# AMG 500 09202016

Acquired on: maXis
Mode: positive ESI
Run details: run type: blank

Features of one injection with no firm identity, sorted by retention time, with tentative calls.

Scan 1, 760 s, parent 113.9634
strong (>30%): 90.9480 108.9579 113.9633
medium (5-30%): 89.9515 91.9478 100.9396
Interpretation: Likely iron adduct ion: FeC2H4NO+. A better scan would help confirm this. Confidence 0.93.

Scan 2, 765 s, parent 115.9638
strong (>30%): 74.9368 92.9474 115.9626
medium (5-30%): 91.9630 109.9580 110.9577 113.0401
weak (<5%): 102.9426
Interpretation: Reads as inorganic or metal-containing ion. Confidence 0.80.

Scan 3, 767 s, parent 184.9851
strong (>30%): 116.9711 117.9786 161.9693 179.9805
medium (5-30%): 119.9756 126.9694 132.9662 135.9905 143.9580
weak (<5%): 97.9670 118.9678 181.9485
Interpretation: Reads as inorganic or metal-containing ion. Confidence 0.80.

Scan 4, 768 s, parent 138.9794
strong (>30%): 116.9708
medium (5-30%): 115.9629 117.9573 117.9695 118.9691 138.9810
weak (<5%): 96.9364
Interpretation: Reads as inorganic or metal-containing ion. Confidence 0.80.

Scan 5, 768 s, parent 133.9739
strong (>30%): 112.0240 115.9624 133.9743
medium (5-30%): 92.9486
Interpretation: Reads as inorganic or metal-containing ion. A better scan would help confirm this. Confidence 0.64.

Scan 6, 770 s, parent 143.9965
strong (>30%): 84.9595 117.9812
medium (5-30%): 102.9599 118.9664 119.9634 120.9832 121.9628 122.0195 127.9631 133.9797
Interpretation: Reads as inorganic or metal-containing ion. Confidence 0.80.

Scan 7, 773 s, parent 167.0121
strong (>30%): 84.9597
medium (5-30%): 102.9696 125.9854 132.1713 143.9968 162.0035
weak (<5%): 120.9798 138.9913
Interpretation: Reads as inorganic or metal-containing ion. Confidence 0.80.

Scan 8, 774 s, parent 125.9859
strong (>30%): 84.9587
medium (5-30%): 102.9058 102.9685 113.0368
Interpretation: Reads as inorganic or metal-containing ion. Confidence 0.80.

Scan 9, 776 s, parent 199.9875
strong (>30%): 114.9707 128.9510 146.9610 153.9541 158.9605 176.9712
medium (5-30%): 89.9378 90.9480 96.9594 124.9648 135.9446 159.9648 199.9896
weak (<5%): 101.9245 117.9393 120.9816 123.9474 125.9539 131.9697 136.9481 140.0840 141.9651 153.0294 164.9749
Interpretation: Reads as inorganic or metal-containing ion. Confidence 0.80.

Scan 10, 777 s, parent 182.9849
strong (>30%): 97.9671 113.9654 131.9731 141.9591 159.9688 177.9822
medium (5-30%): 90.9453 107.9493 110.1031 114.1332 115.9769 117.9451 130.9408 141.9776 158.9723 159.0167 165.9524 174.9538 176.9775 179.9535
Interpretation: Reads as inorganic or metal-containing ion. Confidence 0.80.

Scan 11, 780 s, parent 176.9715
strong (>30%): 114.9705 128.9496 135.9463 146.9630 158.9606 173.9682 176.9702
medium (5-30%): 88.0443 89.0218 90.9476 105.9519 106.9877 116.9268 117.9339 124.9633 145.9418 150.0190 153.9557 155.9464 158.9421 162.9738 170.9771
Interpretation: Likely iron adduct ion: FeC3H7NO4+. Confidence 0.84.

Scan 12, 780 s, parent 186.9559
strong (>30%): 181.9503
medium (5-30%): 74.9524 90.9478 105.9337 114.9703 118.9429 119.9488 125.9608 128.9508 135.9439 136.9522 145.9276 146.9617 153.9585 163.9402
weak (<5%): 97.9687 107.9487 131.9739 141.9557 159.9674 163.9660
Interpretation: Reads as inorganic or metal-containing ion. Confidence 0.80.

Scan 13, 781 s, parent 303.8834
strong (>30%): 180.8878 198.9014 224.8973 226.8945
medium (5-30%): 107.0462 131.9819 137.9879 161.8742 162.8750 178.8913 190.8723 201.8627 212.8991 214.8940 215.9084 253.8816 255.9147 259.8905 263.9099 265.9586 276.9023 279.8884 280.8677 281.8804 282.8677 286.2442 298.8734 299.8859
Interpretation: Reads as inorganic or metal-containing ion. A better scan would help confirm this. Confidence 0.77.

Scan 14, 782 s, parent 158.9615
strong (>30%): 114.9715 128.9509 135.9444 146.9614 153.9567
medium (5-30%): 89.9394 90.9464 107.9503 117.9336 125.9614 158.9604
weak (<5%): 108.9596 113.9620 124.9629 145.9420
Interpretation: Reads as inorganic or metal-containing ion. Confidence 0.80.
